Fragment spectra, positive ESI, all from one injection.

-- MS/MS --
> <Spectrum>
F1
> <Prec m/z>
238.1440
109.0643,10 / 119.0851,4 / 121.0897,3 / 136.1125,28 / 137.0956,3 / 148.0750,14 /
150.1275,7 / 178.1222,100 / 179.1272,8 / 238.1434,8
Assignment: C13H20NO3+; most likely C13H19NO3 as [M+H]+. No structure assigned. RT = 4.9 min.
Peak assignments: 109.0643 C7H9O+ (C6H11NO2 lost); 119.0851 C9H11+ (C4H9NO3 lost); 136.1125 C9H14N+ (C4H6O3 lost); 148.0750 C9H10NO+ (C4H10O2 lost); 150.1275 C10H16N+ (C3H4O3 lost); 178.1222 C11H16NO+ (C2H4O2 lost); 238.1434 precursor

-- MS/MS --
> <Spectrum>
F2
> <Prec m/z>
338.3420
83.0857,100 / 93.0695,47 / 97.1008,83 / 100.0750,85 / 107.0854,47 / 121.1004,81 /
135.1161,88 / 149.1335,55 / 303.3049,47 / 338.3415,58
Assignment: C22H44NO+; most likely C22H43NO as [M+H]+. No structure assigned. RT = 9.2 min.
Peak assignments: 83.0857 C6H11+; 93.0695 C7H9+; 97.1008 C7H13+; 100.0750 C5H10NO+; 107.0854 C8H11+; 121.1004 C9H13+; 135.1161 C10H15+; 149.1335 C11H17+ (C11H27NO lost); 303.3049 C22H39+ (H2O + NH3 lost); 338.3415 precursor

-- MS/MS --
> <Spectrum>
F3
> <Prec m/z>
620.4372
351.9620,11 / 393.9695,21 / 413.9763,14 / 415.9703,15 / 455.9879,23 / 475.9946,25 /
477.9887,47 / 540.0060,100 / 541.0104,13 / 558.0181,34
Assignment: Ion formula probably C32H62NO10+. The call may need more than this one scan. Some main peaks are unassigned, so the spectrum may be mixed. RT = 6.7 min

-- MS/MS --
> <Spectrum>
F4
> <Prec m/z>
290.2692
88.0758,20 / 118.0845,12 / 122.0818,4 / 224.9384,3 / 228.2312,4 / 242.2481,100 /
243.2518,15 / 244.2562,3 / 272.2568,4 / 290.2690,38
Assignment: C16H36NO3+; most likely C16H35NO3 as [M+H]+. No structure assigned. RT = 5.2 min.
Peak assignments: 88.0758 C4H10NO+; 122.0818 C4H12NO3+ (C12H24 lost); 242.2481 C15H32NO+ (CH4O2 lost); 290.2690 precursor
Structure candidates for C16H35NO3 [M+H]+, most likely first: N,N-bis(2-hydroxyethyl)dodecan-1-amine oxide, CCCCCCCCCCCC[N+]([O-])(CCO)CCO: 46%; not listed: 54%

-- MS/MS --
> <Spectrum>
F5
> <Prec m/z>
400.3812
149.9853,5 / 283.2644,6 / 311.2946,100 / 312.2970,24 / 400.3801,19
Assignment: Ion formula probably C24H50NO3+. RT = 7.5 min.
Peak assignments: 283.2644 C18H35O2+ (C6H15NO lost); 311.2946 C20H39O2+ (C4H11NO lost); 400.3801 precursor
Structure candidates for C24H50NO3 [M]+, most likely first: 2-hydroxyethyl-dimethyl-(2-octadecanoyloxyethyl)azanium, CCCCCCCCCCCCCCCCCC(=O)OCC[N+](C)(C)CCO: 45%; not listed: 55%

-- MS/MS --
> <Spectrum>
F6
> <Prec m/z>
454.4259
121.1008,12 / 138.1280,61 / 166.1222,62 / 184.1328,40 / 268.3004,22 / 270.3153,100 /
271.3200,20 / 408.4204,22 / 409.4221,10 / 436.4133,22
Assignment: [M+H]+ of C28H55NO3; a weak lead is 10-(octadecylamino)-10-oxodecanoic acid, CCCCCCCCCCCCCCCCCCNC(=O)CCCCCCCCC(=O)O or something close to it. Class: Fatty Acyls. RT = 9.2 min.
Peak assignments: 121.1008 C9H13+; 138.1280 C9H16N+; 166.1222 C10H16NO+; 184.1328 C10H18NO2+; 268.3004 C18H38N+ (C10H18O3 lost); 270.3153 C18H40N+ (C10H16O3 lost); 408.4204 C27H54NO+ (CH2O2 lost); 436.4133 C28H54NO2+ (H2O lost)
Structure candidates for C28H55NO3 [M+H]+, most likely first: 10-(octadecylamino)-10-oxodecanoic acid, CCCCCCCCCCCCCCCCCCNC(=O)CCCCCCCCC(=O)O: 69%; not listed: 31%

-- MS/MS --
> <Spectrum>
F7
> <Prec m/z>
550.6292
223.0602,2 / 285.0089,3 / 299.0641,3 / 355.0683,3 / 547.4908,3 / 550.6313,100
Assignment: Reads as siloxane background ion. RT = 8.8 min

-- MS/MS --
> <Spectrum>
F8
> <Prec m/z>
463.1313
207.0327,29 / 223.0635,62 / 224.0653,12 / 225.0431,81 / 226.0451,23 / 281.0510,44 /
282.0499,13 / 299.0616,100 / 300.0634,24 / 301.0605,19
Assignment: No annotation. RT = 7.8 min

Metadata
MS platform: maXis
Sample: run type: blank
Data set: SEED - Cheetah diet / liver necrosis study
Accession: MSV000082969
